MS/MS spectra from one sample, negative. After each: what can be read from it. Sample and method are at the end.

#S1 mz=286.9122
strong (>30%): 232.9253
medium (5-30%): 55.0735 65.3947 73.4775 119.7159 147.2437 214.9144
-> Likely inorganic or metal-containing ion. This scan alone may not settle the call. Retention time: 13.6 min. CE 77.

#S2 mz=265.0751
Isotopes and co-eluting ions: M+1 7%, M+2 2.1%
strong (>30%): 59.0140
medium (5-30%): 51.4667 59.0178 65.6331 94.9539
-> Likely formula C10H18O6S ([M-H]-, ion C10H17O6S-). This scan alone may not settle the call. Retention time: 13.6 min. CE 77.
Peaks:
- 59.0140 = C2H3O2-

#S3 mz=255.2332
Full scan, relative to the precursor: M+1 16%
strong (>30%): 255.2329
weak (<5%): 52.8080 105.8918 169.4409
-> Tentative composition C16H31O2-. This scan alone may not settle the call. Retention time: 13.6 min. CE 77.

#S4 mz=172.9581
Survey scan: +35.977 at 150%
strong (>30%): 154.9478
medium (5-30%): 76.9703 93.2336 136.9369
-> Tentative composition C2H5O5S2-. This scan alone may not settle the call. Retention time: 13.6 min. CE 77.
Peaks:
- 154.9478 = C2H3O4S2- (H2O lost)
- 136.9369 = C2HO3S2- (2 H2O lost)
- 76.9703 = CHO2S- (CH4O3S lost)

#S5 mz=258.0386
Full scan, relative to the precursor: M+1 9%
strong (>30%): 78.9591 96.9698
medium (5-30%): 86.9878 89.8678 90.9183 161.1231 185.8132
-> [M-H]- of C6H14NO8P; best candidate, uncertain: Glucosamine-1P, NC1C(OP(=O)(O)O)OC(CO)C(O)C1O. Retention time: 13.6 min. CE 77.
Ranked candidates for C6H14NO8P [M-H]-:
- Glucosamine-1P, NC1C(OP(=O)(O)O)OC(CO)C(O)C1O (0.53)
- Glucosamine 6-phosphate, NC1C(O)OC(COP(=O)(O)O)C(O)C1O (0.19)
- Aminofructose 6-phosphate, NC1C(O)C(COP(=O)(O)O)OC1(O)CO (0.04)
- none of these (0.24)
Peaks:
- 96.9698 = H2O4P-
- 78.9591 = O3P-

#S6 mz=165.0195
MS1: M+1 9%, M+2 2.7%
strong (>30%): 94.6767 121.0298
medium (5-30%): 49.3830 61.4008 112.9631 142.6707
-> The ion is C8H5O4-. This scan alone may not settle the call. Much of the strong signal is not assigned to this ion. Retention time: 13.6 min. CE 77.

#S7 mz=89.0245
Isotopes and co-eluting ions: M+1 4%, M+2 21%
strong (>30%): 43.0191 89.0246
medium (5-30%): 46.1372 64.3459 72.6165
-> The ion is C3H5O3-. This scan alone may not settle the call. Retention time: 13.6 min. CE 77.
Peaks:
- 89.0246 = precursor
- 43.0191 = C2H3O- (CH2O2 lost)

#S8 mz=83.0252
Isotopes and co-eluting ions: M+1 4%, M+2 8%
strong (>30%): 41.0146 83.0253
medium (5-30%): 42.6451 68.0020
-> Likely formula C3H4N2O ([M-H]-, ion C3H3N2O-). Retention time: 13.6 min. CE 77.
Ranked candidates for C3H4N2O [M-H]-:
- N-cyanoacetamide, CC(=O)NC#N (0.43)
- none of these (0.57)
Peaks:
- 83.0253 = precursor
- 68.0020 = C2N2O-•

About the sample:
Mass spectrometer: Thermo Orbitrap Exploris 240
Run type: pooled QC
Run details: material: Bacterial cells
Title: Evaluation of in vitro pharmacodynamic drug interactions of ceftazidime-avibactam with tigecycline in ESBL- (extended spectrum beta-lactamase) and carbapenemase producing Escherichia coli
